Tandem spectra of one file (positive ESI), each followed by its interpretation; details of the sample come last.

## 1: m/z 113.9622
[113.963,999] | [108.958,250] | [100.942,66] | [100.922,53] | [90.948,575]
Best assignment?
Reads as inorganic or metal-containing ion. A better scan would help confirm this. RT = 747 s

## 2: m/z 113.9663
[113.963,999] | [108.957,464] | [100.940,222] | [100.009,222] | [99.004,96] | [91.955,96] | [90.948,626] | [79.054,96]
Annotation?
Reads as inorganic or metal-containing ion. A better scan would help confirm this. RT = 741 s

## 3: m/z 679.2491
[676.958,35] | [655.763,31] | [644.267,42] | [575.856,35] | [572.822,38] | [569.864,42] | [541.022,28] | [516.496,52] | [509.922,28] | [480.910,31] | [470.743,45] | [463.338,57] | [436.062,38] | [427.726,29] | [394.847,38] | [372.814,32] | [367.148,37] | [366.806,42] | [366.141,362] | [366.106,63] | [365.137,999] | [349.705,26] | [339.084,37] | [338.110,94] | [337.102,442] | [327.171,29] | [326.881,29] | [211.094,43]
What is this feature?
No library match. Tentative formulas, best first: C35H39N2O12+ (58% of fragment height). RT = 741 s

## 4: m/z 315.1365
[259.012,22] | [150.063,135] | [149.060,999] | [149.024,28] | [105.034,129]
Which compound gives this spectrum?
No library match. Tentative formulas, best first: C14H23N2O4S+ (67% of fragment height). RT = 724 s

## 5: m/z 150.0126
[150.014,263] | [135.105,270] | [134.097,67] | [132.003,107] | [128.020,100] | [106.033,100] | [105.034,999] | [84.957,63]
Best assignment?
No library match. No confident formula. Precursor loses H2O to 132.003. RT = 737 s

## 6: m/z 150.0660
[150.063,375] | [146.015,76] | [145.004,79] | [140.950,60] | [135.102,384] | [134.094,73] | [132.001,204] | [128.021,54] | [127.985,76] | [126.981,131] | [121.092,73] | [118.006,122] | [106.035,158] | [105.032,999] (C5H3N3+•) | [97.990,65] | [95.050,63] | [93.065,65] | [90.901,46] | [89.058,87] | [77.040,90]
What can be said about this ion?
Composition C7H8N3O+; not identified further. A better scan would help confirm this. RT = 720 s.
Structure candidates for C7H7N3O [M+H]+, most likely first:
  N-diazenylbenzamide, N=NNC(=O)c1ccccc1 0.14
  not listed 0.86

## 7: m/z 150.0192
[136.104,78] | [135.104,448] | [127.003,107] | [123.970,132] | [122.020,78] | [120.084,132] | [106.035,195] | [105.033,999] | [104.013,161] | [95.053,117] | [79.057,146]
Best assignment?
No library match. No confident formula. Precursor loses CH2O2 to 104.013. RT = 740 s

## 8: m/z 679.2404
[667.513,40] | [603.920,54] | [596.338,44] | [592.940,33] | [589.815,46] | [577.569,58] | [569.800,48] | [561.770,35] | [556.824,65] | [536.820,56] | [519.806,56] | [488.932,35] | [433.032,46] | [386.760,35] | [366.828,54] | [366.252,37] | [366.137,144] | [365.136,999] | [338.105,179] | [337.285,46] | [337.205,40] | [337.105,398] | [239.090,56] (C12H15O5+) | [232.139,48] (C8H18N5O3+) | [144.852,44] | [105.036,37]
What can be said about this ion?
Ion formula probably C35H35N8O5S+. A better scan would help confirm this. RT = 726 s.
Structure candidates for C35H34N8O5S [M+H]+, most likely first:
  [C-]#[N+]C(=Cc1cc2c(s1)-c1ccc(N(C)CCOC(=O)NCc3ccc(COc4nc(N)nc5nc[nH]c45)cc3)cc1C2(C)C)C(=O)OC 0.19
  COC(=O)C(C#N)=Cc1cc2c(s1)-c1ccc(N(C)CCOC(=O)NCc3ccc(COc4nc(N)nc5nc[nH]c45)cc3)cc1C2(C)C 0.07
  not listed 0.74

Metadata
Sample origin: Homo sapiens
Mass spectrometer: maXis
Preparation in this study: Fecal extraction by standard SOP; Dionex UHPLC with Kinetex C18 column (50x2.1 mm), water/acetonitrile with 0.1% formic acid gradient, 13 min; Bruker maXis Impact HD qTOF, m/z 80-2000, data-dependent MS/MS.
Material: feces
Project: Danone fermentation study
Keywords: fecal, fermentation, fermented foods
Accession: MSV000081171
